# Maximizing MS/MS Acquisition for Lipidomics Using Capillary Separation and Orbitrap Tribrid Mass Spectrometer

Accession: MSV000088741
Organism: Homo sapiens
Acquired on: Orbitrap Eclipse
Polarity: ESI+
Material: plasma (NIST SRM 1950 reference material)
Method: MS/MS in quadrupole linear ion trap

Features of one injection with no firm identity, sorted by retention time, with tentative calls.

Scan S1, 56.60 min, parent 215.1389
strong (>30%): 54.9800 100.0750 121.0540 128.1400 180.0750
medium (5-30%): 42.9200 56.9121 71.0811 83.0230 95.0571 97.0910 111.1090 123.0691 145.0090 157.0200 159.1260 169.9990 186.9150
No formula scored well. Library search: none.

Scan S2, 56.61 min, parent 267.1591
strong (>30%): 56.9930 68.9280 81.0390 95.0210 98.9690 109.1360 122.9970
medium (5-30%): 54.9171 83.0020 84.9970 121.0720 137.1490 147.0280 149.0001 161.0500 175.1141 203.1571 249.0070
Best ion formula, uncertain: C15H23O4+. Much of the strong signal is not assigned to this ion.

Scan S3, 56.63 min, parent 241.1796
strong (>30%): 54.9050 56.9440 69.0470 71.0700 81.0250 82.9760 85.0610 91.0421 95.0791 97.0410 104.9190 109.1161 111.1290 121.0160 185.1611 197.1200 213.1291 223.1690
Best ion formula, uncertain: C14H25O3+. Much of the strong signal is not assigned to this ion.

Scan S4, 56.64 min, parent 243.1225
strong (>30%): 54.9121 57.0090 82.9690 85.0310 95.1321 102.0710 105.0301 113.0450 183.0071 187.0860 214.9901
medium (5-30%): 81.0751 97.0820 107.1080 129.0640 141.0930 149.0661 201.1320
Best ion formula, uncertain: C12H19O5+. This ion alone may not settle the call. Much of the strong signal is not assigned to this ion.

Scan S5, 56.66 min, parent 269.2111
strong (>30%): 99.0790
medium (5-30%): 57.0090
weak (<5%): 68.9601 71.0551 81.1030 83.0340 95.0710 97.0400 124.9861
Best ion formula, uncertain: C16H29O3+. This ion alone may not settle the call.

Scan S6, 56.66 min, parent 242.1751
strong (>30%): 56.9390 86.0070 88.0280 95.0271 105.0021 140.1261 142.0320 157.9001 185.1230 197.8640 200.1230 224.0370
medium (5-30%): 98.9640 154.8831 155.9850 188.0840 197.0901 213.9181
Best ion formula, uncertain: C13H24NO3+. Much of the strong signal is not assigned to this ion.

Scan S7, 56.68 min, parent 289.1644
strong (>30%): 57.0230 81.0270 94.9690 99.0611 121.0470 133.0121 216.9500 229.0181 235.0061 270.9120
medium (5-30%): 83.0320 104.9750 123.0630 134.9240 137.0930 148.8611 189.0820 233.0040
No formula scored well. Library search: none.

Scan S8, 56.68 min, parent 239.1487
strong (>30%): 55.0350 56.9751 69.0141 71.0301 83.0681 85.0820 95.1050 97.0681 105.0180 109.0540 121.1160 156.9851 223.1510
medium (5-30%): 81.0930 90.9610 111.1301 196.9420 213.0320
No formula scored well. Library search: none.

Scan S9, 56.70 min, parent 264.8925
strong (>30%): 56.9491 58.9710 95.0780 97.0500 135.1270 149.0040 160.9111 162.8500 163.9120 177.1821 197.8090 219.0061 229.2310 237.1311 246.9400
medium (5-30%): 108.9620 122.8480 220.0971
No formula scored well. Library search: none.

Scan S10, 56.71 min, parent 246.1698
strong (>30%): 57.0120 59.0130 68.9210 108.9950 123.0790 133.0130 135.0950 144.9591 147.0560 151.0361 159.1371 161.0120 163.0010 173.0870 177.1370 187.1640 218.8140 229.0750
Best ion formula, uncertain: C12H24NO4+. Much of the strong signal is not assigned to this ion.

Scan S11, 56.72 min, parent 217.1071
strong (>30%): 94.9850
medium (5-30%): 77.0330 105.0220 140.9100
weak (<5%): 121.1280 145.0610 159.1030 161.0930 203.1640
Best ion formula, uncertain: C10H17O5+. This ion alone may not settle the call. Much of the strong signal is not assigned to this ion.

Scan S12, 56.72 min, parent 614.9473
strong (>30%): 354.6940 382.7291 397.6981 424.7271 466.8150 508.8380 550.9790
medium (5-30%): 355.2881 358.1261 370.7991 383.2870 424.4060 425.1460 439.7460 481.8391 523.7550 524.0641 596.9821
Reads as inorganic or metal-containing ion.

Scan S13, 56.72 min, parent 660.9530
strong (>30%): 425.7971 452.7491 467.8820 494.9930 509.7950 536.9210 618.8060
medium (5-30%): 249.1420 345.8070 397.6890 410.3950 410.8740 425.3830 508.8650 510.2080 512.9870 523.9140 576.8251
Reads as inorganic or metal-containing ion.

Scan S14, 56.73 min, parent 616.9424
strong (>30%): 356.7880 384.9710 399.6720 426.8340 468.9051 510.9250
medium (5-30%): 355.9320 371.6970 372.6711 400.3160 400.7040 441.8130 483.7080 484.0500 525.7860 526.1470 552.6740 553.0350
Reads as inorganic or metal-containing ion.

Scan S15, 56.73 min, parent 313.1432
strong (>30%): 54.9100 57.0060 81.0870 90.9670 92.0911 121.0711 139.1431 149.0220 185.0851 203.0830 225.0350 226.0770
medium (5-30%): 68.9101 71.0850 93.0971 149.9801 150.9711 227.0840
Best ion formula, uncertain: C19H21O4+. A better scan would help confirm this. Much of the strong signal is not assigned to this ion.

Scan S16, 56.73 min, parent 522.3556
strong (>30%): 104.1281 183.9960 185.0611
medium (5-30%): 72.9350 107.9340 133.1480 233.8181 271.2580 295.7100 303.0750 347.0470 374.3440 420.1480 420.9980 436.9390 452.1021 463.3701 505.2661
Best ion formula, uncertain: C26H53NO7P+. A better scan would help confirm this. Much of the strong signal is not assigned to this ion.

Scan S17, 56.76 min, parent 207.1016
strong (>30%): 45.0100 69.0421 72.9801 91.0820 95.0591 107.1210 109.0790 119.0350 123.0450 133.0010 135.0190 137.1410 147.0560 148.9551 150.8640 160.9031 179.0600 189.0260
Best ion formula, uncertain: C12H15O3+. Much of the strong signal is not assigned to this ion.

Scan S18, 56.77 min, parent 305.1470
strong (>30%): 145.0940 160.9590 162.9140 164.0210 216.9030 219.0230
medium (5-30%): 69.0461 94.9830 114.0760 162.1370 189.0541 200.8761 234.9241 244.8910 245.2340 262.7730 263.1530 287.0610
Best ion formula, uncertain: C14H22N2NaO4+. This ion alone may not settle the call. Much of the strong signal is not assigned to this ion.

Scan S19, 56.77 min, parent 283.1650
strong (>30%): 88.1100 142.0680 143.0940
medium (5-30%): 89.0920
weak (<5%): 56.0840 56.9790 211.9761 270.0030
Best ion formula, uncertain: C14H23N2O4+. A better scan would help confirm this. Much of the strong signal is not assigned to this ion.

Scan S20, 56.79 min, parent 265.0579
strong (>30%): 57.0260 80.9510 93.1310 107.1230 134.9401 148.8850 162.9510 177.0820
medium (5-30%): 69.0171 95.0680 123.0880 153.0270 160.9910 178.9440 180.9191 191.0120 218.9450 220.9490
No formula scored well. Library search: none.

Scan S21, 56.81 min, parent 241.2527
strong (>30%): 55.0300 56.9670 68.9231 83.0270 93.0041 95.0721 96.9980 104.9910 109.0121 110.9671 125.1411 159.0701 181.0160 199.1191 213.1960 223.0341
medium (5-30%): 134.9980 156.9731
Best ion formula, uncertain: C16H33O+. Much of the strong signal is not assigned to this ion.

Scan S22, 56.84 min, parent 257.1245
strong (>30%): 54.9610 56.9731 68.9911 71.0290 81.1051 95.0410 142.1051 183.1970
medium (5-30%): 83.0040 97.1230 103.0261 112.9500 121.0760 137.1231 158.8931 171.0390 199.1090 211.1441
No formula scored well. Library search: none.

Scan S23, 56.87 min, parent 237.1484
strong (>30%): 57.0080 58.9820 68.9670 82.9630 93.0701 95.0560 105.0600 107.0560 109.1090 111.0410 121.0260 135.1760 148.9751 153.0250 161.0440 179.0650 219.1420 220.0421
Best ion formula, uncertain: C14H21O3+. Much of the strong signal is not assigned to this ion.

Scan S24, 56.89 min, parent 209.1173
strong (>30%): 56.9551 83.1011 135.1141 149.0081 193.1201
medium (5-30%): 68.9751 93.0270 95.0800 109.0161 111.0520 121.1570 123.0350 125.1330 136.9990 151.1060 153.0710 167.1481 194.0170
Best ion formula, uncertain: C12H17O3+. This ion alone may not settle the call.

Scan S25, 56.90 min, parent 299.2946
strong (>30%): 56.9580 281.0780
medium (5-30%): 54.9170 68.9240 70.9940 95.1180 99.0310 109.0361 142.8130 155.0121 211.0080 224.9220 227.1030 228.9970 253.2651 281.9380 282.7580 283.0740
Best ion formula, uncertain: C19H39O2+.
